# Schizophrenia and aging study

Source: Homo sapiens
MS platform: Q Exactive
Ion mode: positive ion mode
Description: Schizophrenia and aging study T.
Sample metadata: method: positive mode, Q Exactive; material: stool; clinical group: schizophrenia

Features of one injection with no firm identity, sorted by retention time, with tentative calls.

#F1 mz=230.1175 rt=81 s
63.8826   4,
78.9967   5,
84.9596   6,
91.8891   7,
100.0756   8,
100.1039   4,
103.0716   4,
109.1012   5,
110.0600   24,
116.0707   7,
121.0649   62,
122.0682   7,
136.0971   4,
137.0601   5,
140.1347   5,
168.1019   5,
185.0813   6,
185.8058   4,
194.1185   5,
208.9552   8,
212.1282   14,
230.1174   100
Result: Tentative composition C14H16NO2+. Confidence 0.80.
Annotated peaks: m/z 100.0756 C5H10NO+ | m/z 109.1012 C8H13+ | m/z 110.0600 C6H8NO+ | m/z 116.0707 C5H10NO2+ | m/z 121.0649 C8H9O+ | m/z 137.0601 C8H9O2+ loss of C6H7N | m/z 230.1174 precursor

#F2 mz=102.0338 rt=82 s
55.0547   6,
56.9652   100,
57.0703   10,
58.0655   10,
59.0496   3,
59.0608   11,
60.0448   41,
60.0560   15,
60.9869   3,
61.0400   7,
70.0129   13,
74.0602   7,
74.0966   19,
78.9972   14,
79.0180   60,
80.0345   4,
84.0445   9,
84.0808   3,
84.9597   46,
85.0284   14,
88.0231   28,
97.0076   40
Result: Unknown.

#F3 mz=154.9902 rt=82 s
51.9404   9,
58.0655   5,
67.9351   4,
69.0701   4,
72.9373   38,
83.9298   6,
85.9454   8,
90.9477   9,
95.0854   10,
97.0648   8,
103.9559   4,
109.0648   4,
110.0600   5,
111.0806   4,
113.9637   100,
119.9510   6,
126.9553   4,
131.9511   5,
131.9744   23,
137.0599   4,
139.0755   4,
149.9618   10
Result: Likely inorganic or metal-containing ion. Confidence 0.80.

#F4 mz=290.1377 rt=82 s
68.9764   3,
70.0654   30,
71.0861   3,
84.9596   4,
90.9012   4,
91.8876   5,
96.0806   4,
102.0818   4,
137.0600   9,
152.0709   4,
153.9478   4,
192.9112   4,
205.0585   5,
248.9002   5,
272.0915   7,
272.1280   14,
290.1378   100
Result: Tentative composition C16H20NO4+. This scan alone may not settle the call. Confidence 0.77.
Annotated peaks: m/z 70.0654 C4H8N+ | m/z 71.0861 C5H11+ | m/z 96.0806 C6H10N+ | m/z 137.0600 C8H9O2+ | m/z 152.0709 C8H10NO2+ | m/z 272.1280 C16H18NO3+ loss of H2O | m/z 290.1378 precursor

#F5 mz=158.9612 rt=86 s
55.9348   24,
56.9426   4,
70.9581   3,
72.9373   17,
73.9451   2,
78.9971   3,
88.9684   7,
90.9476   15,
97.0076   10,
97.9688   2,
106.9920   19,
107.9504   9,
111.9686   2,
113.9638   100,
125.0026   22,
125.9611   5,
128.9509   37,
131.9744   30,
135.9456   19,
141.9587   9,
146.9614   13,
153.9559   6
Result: Likely inorganic or metal-containing ion. Confidence 0.80.

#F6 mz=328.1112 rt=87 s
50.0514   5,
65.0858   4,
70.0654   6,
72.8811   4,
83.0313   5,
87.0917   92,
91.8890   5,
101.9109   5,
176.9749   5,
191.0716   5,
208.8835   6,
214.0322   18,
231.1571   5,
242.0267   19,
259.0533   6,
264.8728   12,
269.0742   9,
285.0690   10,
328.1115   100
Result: Tentative composition C17H18N3O2S+. Confidence 0.68.
Annotated peaks: m/z 70.0654 C4H8N+ | m/z 87.0917 C4H11N2+ | m/z 214.0322 C12H8NOS+ | m/z 242.0267 C13H8NO2S+ loss of C4H10N2 | m/z 259.0533 C13H11N2O2S+ loss of C4H7N | m/z 269.0742 C15H13N2OS+ loss of C2H5NO | m/z 285.0690 C15H13N2O2S+ loss of C2H5N | m/z 328.1115 precursor
Structure candidates for C17H17N3O2S [M+H]+, most likely first: Oc1cc2c(cc1O)Sc1ccccc1C(N1CCNCC1)=N2 (in silico) (0.09) | Oc1ccc2c(c1)Sc1cccc(O)c1C(N1CCNCC1)=N2 (in silico) (0.04) | none of these (0.87)

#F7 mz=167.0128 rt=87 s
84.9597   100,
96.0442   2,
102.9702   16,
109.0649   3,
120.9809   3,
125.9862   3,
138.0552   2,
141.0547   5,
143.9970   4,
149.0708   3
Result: Likely inorganic or metal-containing ion. Confidence 0.80.

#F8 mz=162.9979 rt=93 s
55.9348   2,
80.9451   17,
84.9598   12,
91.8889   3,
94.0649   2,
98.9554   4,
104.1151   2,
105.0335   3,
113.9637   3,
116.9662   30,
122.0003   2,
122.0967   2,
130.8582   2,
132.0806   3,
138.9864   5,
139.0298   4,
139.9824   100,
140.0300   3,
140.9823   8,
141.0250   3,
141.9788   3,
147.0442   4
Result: Likely inorganic or metal-containing ion. Confidence 0.80.

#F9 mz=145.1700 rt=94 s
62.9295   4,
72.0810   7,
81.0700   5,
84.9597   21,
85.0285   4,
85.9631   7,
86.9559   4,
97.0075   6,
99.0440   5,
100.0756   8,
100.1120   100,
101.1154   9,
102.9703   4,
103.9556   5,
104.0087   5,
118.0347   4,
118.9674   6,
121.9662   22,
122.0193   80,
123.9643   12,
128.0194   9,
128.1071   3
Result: Likely formula C8H20N2 ([M+H]+, ion C8H21N2+). Some main peaks are unassigned, so the spectrum may be mixed.

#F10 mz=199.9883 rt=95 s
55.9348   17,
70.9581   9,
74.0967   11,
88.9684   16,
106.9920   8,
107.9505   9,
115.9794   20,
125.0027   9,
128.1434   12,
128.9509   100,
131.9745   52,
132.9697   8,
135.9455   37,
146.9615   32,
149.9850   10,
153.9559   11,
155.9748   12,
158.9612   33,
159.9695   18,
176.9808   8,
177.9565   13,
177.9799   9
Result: Likely inorganic or metal-containing ion. Confidence 0.80.

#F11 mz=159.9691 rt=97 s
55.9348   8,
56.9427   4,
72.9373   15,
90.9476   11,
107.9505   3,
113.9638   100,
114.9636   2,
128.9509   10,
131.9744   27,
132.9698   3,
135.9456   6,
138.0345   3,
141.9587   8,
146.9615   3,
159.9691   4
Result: Likely inorganic or metal-containing ion. Confidence 0.80.

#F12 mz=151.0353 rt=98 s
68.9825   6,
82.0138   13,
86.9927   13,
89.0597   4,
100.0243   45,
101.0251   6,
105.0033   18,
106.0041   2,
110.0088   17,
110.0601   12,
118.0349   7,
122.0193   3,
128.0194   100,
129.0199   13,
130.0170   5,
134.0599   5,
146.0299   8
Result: Reads as magnesium adduct ion (MgC5H7N2O2+). Confidence 0.79.

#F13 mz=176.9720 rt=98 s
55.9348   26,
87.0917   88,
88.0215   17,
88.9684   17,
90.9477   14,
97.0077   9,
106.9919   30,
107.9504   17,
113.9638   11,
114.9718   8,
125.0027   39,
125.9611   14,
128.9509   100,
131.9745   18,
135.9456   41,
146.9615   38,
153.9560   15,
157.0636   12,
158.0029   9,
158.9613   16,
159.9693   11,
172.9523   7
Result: Likely inorganic or metal-containing ion. Confidence 0.80.

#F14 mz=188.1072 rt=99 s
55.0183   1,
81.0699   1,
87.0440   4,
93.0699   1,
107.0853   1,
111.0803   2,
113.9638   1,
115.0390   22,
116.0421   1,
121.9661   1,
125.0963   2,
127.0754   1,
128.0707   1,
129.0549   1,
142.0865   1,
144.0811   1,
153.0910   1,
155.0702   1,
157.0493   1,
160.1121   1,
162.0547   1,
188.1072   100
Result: Tentative composition C12H14NO+. This spectrum alone may not be enough to confirm it.

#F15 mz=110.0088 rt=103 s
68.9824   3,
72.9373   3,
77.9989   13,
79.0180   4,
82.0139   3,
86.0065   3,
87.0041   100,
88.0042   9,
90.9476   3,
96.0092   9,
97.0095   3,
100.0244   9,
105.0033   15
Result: Reads as magnesium adduct ion (MgC3H4NO2+). Confidence 0.94.

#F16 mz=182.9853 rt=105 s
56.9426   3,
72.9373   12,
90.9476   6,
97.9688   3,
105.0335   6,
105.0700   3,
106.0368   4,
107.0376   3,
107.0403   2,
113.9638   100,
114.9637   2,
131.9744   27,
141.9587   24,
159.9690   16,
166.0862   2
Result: Likely inorganic or metal-containing ion. Confidence 0.80.

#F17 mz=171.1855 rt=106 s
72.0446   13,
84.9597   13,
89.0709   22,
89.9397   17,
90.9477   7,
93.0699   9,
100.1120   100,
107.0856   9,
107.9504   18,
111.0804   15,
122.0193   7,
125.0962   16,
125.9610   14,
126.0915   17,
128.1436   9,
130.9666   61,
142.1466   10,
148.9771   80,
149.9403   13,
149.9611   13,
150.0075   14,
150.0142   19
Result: Ion formula C10H23N2+; adduct and structure open. This scan alone may not settle the call. Some main peaks are unassigned, so the spectrum may be mixed.

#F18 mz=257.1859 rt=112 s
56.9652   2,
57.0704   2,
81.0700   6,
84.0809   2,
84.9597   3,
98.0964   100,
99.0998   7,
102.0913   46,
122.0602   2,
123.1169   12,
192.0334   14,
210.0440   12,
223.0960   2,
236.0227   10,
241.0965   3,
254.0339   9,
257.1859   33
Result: Likely formula C13H24N2O3 ([M+H]+, ion C13H25N2O3+). Class: Carboxylic acids and derivatives. Confidence 0.80.
Annotated peaks: m/z 81.0700 C6H9+ | m/z 98.0964 C6H12N+ | m/z 102.0913 C5H12NO+ | m/z 123.1169 C9H15+ | m/z 257.1859 precursor

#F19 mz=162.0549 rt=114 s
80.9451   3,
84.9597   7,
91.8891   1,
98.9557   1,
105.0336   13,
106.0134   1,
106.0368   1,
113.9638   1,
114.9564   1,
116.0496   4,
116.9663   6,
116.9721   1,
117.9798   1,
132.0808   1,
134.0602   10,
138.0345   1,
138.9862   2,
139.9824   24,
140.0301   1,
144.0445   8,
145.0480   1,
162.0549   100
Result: Ion formula C9H8NO2+; adduct and structure open. Possibly formed in the source.

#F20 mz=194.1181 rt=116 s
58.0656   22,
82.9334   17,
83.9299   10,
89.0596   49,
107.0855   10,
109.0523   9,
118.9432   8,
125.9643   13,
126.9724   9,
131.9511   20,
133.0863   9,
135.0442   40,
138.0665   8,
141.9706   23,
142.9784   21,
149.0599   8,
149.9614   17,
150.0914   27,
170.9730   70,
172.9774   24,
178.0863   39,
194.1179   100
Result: Tentative composition C11H16NO2+. This scan alone may not settle the call.

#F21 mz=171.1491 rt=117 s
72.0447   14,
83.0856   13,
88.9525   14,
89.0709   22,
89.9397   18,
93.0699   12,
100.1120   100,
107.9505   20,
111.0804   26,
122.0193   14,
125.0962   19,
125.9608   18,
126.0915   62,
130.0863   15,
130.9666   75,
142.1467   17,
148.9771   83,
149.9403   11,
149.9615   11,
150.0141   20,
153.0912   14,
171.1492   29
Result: Likely formula C9H18N2O ([M+H]+, ion C9H19N2O+). Some main peaks are unassigned, so the spectrum may be mixed.

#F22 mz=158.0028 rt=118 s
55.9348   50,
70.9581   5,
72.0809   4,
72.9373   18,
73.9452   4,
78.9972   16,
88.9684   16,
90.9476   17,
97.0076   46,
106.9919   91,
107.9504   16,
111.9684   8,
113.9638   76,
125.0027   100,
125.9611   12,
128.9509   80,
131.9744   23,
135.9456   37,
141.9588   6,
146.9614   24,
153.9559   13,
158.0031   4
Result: Reads as iron adduct ion (FeC5H10O2+). This scan alone may not settle the call. Confidence 0.95.
